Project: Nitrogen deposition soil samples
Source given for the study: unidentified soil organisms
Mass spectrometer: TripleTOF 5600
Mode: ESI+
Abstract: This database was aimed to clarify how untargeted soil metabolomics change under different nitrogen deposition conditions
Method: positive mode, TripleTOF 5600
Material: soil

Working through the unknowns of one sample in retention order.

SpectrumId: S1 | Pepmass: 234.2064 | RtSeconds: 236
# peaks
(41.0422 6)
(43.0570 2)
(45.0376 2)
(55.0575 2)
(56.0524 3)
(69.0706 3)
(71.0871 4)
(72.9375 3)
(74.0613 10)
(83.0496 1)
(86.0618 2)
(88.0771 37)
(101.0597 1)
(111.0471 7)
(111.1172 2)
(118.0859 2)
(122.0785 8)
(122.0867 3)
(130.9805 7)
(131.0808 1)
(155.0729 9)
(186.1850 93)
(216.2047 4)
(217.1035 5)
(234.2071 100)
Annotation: Likely formula C12H27NO3 ([M+H]+, ion C12H28NO3+).
Ranked candidates for C12H27NO3 [M+H]+: 0.48 N,N-bis(2-hydroxyethyl)octan-1-amine oxide, CCCCCCCC[N+]([O-])(CCO)CCO; 0.52 other

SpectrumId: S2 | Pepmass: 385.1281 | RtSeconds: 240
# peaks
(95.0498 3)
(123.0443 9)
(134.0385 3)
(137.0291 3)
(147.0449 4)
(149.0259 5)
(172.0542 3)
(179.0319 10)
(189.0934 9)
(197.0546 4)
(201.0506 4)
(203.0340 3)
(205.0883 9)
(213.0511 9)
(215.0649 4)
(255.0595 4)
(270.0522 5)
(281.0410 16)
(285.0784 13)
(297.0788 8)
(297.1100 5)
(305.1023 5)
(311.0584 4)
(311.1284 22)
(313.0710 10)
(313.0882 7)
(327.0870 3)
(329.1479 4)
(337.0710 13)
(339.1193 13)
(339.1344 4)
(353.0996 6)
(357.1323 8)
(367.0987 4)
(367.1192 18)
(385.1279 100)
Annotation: Precursor loses H2O to 367.1192, CO to 357.1323, CH4O to 353.0996, C2H2O3 to 311.1284. Tentative composition C21H21O7+.
Ranked candidates for C21H20O7 [M+H]+: 0.05 Ebenfuran VIII, C=C(C)C(O)Cc1c(O)cc2oc(-c3ccc(O)cc3OC)c(C=O)c2c1O; 0.04 Licofuranocoumarin, COc1c2c(cc3oc(=O)c(-c4ccc(O)cc4O)cc13)OC(C(C)(C)O)C2; 0.03 Gancaonin D, COc1ccc(-c2coc3c(CC=C(C)CO)c(O)cc(O)c3c2=O)cc1O; 0.03 C=C(C)C(O)Cc1c(OC)cc2oc(-c3ccc(O)cc3O)c(C=O)c2c1O; 0.85 other

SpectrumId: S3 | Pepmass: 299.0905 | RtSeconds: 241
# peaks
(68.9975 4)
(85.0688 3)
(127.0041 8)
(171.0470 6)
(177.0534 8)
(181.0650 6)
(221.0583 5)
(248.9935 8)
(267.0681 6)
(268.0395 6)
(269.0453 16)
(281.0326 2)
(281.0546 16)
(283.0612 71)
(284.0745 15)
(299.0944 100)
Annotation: Fragment formulas: 283.0612 C16H11O5+, 269.0453 C15H9O5+, 177.0534 C10H9O3+, 127.0041 C5H3O4+. Likely formula C17H14O5 ([M+H]+, ion C17H15O5+).

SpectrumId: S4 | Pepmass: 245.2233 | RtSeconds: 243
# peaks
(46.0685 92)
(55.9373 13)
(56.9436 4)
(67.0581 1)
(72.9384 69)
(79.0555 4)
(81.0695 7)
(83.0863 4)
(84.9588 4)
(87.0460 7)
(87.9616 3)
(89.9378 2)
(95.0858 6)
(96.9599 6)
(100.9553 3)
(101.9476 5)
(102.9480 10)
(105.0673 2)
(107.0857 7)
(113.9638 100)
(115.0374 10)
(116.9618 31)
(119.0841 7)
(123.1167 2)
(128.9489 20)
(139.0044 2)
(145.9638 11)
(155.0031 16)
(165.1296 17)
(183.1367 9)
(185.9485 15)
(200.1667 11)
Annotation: Precursor loses C2H7N to 200.1667. Fragments with one fitting formula: 95.0858 C7H11+.

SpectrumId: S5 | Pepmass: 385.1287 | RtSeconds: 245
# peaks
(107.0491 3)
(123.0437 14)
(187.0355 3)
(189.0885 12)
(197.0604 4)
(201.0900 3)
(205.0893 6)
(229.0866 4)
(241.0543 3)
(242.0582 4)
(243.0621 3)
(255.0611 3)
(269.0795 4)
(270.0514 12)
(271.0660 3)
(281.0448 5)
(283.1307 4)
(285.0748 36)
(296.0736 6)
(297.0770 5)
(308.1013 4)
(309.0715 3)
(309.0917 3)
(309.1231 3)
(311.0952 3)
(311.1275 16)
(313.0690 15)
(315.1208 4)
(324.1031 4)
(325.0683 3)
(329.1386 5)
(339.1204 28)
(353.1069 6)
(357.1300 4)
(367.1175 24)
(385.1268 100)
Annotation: Precursor loses H2O to 367.1175, C2H2O3 to 311.1275. Main product ions: 367.1175 C21H19O6+, 339.1204 C20H19O5+, 313.0690 C17H13O6+, 311.1275 C19H19O4+, 285.0748 C16H13O5+, 123.0437 C7H7O2+. Likely formula C21H20O7 ([M+H]+, ion C21H21O7+).

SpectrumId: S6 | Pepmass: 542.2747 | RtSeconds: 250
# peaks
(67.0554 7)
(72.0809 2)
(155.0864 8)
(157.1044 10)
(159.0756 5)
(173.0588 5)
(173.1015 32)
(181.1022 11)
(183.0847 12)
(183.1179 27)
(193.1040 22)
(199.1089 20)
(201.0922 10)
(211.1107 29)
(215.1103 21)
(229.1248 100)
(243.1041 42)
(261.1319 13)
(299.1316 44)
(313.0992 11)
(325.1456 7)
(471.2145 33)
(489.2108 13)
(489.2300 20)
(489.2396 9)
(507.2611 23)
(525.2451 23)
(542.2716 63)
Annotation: Precursor loses NH3 to 525.2451. Tentative composition C30H40NO8+. A better scan would help confirm this.

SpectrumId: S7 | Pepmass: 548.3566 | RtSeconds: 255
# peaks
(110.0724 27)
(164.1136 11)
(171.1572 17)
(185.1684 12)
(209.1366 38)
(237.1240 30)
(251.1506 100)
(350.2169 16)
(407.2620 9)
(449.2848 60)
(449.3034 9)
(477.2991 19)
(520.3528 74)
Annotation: Likely formula C27H45N7O5 ([M+H]+, ion C27H46N7O5+). A better scan would help confirm this.

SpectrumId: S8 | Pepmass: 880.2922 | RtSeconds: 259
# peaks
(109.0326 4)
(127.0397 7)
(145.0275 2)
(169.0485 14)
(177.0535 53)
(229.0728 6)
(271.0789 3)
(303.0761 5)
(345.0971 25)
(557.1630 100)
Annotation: [M+NH4]+ of C40H46O21; a weak lead is COc1cc(C=CC(=O)OCC2OC(COC(C)=O)(OC3OC(COC(C)=O)C(OC(C)=O)C(O)C3OC(C)=O)C(OC(=O)C=Cc3ccc(O)c(OC)c3)C2O)ccc1O or something close to it. Class: Carboxylic acids and derivatives.
Ranked candidates for C40H46O21 [M+NH4]+: 0.54 COc1cc(C=CC(=O)OCC2OC(COC(C)=O)(OC3OC(COC(C)=O)C(OC(C)=O)C(O)C3OC(C)=O)C(OC(=O)C=Cc3ccc(O)c(OC)c3)C2O)ccc1O; 0.17 COc1cc(C=CC(=O)OCC2OC(COC(C)=O)(OC3OC(COC(C)=O)C(O)C(OC(C)=O)C3OC(C)=O)C(OC(=O)C=Cc3ccc(O)c(OC)c3)C2O)ccc1O; 0.16 COc1cc(C=CC(=O)OCC2OC(COC(C)=O)(OC3OC(COC(C)=O)C(OC(C)=O)C(OC(C)=O)C3O)C(OC(=O)C=Cc3ccc(O)c(OC)c3)C2O)ccc1O; 0.13 other

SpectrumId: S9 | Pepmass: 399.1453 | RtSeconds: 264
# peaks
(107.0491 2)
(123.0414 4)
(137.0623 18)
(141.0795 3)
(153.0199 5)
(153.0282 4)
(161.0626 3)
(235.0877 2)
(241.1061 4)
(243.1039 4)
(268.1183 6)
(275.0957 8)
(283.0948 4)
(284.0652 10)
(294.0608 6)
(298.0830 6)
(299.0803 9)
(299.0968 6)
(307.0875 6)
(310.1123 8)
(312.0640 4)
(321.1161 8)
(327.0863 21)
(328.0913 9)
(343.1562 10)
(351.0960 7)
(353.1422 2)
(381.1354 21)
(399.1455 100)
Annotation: Precursor loses H2O to 381.1354, CH2O2 to 353.1422. Ion formula C22H23O7+; adduct and structure open. A better scan would help confirm this.

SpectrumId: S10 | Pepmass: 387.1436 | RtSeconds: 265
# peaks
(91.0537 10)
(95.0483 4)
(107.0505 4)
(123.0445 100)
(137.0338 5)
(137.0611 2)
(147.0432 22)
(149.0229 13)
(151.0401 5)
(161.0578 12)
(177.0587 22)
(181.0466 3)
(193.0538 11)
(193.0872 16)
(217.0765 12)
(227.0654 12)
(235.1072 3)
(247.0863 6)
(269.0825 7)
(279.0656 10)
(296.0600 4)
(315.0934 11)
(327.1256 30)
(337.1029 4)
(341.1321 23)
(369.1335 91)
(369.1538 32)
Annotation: Precursor loses H2O to 369.1335. Fragments: 369.1335 C21H21O6+, 327.1256 C19H19O5+, 123.0445 C7H7O2+. Tentative composition C21H23O7+.

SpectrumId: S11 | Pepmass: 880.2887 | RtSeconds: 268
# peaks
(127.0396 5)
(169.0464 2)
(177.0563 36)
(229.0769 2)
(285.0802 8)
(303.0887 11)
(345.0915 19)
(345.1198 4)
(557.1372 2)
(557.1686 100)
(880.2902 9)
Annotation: Peaks explained: 345.0915 C25H13O2+, 303.0887 C16H15O6+, 177.0563 C10H9O3+. [M+NH4]+ of C40H46O21; a weak lead is COc1cc(C=CC(=O)OCC2OC(COC(C)=O)(OC3OC(COC(C)=O)C(OC(C)=O)C(O)C3OC(C)=O)C(OC(=O)C=Cc3ccc(O)c(OC)c3)C2O)ccc1O or something close to it. Class: Carboxylic acids and derivatives.
Ranked candidates for C40H46O21 [M+NH4]+: 0.54 COc1cc(C=CC(=O)OCC2OC(COC(C)=O)(OC3OC(COC(C)=O)C(OC(C)=O)C(O)C3OC(C)=O)C(OC(=O)C=Cc3ccc(O)c(OC)c3)C2O)ccc1O; 0.17 COc1cc(C=CC(=O)OCC2OC(COC(C)=O)(OC3OC(COC(C)=O)C(O)C(OC(C)=O)C3OC(C)=O)C(OC(=O)C=Cc3ccc(O)c(OC)c3)C2O)ccc1O; 0.16 COc1cc(C=CC(=O)OCC2OC(COC(C)=O)(OC3OC(COC(C)=O)C(OC(C)=O)C(OC(C)=O)C3O)C(OC(=O)C=Cc3ccc(O)c(OC)c3)C2O)ccc1O; 0.13 other

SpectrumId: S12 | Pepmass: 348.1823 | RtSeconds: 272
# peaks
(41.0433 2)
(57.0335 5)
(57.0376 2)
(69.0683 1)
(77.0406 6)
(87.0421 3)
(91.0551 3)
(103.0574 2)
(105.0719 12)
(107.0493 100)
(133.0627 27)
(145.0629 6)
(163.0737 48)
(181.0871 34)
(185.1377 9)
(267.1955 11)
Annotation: Tentative composition C19H26NO5+. A better scan would help confirm this.
Ranked candidates for C19H22O5 [M+NH4]+: 0.13 OCC(O)COc1ccc(Cc2ccc(OCC3CO3)cc2)cc1; 0.87 other

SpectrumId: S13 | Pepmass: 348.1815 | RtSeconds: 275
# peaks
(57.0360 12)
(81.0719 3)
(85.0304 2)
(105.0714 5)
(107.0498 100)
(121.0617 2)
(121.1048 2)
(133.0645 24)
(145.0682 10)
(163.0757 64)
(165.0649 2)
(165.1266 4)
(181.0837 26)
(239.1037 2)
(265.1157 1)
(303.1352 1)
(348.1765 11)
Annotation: Tentatively OCC(O)COc1ccc(Cc2ccc(OCC3CO3)cc2)cc1 (C19H22O5, [M+NH4]+). Class: Benzene and substituted derivatives.
Ranked candidates for C19H22O5 [M+NH4]+: 0.61 OCC(O)COc1ccc(Cc2ccc(OCC3CO3)cc2)cc1; 0.39 other

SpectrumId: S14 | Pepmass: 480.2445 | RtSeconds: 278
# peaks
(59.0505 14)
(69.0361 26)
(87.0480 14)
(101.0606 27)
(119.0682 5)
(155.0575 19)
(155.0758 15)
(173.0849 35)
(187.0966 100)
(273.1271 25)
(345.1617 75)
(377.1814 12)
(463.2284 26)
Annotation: Ion formula C21H38NO11+; adduct and structure open. A better scan would help confirm this.

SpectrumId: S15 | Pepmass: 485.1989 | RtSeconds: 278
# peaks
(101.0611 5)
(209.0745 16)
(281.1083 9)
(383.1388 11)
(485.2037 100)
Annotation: Ion formula C21H34NaO11+; adduct and structure open. A better scan would help confirm this.
